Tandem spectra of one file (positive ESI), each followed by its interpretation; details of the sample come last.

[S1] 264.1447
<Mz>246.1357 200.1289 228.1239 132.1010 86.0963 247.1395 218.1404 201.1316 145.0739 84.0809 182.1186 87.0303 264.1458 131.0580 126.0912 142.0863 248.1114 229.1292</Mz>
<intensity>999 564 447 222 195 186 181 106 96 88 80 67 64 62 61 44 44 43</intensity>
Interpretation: Likely formula C11H21NO6 ([M+H]+, ion C11H22NO6+). Observed at 32 s.

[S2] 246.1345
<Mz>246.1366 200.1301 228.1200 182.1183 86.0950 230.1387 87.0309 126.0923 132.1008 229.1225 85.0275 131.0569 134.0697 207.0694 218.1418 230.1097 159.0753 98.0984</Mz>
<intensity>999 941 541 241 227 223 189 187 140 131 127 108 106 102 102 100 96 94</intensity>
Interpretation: Losses from the precursor: CH2O2 + H2O to 182.1183. Observed at 37 s.

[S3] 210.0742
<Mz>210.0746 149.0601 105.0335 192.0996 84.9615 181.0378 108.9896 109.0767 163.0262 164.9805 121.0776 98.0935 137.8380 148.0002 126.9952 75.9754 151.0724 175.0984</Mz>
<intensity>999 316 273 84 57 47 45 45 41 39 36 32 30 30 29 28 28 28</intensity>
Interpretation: The ion is C8H13NNaO4+. Another ion of the same compound would help confirm this. Observed at 38 s.

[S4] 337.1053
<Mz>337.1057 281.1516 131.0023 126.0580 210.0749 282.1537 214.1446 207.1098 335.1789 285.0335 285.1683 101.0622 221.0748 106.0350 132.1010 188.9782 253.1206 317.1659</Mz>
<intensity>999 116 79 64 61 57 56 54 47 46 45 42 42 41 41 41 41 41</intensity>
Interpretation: The ion is C18H18NaO5+. Another ion of the same compound would help confirm this. Observed at 39 s.

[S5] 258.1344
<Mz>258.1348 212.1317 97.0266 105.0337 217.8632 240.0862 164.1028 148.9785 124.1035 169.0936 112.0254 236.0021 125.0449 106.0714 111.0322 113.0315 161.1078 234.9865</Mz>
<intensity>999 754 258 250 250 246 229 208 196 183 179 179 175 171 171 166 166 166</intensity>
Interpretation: Ion formula probably C12H20NO5+. Another ion of the same compound would help confirm this. Observed at 44 s.

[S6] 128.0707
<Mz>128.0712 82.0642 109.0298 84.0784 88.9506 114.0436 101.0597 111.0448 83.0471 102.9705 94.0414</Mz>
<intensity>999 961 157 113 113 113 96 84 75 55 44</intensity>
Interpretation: The ion is C6H10NO2+. A better scan would help confirm this. Observed at 47 s.

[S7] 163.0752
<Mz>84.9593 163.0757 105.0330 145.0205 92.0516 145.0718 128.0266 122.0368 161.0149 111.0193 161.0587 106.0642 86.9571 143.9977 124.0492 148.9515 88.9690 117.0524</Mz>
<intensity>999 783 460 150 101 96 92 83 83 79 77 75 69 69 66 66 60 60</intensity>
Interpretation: The ion is C10H11O2+. A better scan would help confirm this. Much of the strong signal is not assigned to this ion. Observed at 49 s.

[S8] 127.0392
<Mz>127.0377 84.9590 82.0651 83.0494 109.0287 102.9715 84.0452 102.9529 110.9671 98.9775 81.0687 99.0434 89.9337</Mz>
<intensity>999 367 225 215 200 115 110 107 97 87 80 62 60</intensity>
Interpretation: The ion is C6H7O3+. A better scan would help confirm this. Observed at 52 s.

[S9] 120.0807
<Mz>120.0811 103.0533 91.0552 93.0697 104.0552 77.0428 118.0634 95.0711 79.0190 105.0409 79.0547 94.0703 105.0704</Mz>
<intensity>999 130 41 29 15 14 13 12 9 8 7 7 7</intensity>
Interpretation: The ion is C8H10N+. A better scan would help confirm this. Observed at 58 s.

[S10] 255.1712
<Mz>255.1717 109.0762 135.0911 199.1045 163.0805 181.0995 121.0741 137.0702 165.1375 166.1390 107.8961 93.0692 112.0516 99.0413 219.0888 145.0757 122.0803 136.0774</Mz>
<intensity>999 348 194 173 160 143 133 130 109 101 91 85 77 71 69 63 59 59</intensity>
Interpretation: By mass alone: 109.0762 C6H9N2+, 93.0692 C7H9+. Observed at 58 s.

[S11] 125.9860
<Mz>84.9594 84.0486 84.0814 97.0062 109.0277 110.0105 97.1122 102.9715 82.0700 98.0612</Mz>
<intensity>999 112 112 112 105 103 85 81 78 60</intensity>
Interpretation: Reads as inorganic or metal-containing ion. (p = 0.80). Observed at 64 s.

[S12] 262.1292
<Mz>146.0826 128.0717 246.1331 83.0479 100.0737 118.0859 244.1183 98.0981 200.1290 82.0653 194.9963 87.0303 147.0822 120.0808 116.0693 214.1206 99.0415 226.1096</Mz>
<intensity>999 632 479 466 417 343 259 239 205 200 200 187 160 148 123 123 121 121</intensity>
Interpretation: Ion formula probably C11H20NO6+. Observed at 68 s.

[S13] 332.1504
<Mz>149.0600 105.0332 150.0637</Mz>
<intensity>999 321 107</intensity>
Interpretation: The ion is C18H22NO5+. A better scan would help confirm this. (p = 0.96). Observed at 72 s.
Peaks:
149.0600: C9H9O2+
105.0332: C7H5O+

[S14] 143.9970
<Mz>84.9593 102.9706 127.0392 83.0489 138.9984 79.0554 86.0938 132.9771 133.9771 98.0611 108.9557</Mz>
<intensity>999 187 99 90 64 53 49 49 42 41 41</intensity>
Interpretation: Reads as inorganic or metal-containing ion. (p = 0.80). Observed at 88 s.

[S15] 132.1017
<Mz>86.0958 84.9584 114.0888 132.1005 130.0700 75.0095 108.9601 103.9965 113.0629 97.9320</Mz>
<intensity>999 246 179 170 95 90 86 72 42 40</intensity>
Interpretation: Likely formula C6H13NO2 ([M+H]+, ion C6H14NO2+). A better scan would help confirm this. (p = 0.89). Observed at 91 s.
Peaks:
86.0958: C5H12N+ loss of CH2O2

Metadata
Organism: Homo sapiens
Mass spectrometer: maXis
Study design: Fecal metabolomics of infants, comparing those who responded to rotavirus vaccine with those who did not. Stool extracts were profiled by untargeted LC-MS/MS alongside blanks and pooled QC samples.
Clinical group: rotavirus vaccine non-responder
Material: stool
Treatment: antibiotic use: <1 month
Extract: 90% ethanol
Cesarean delivery: No
Title: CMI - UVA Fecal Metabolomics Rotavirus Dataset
Keywords: CMI, GNPS, Fecal, Metabolomics
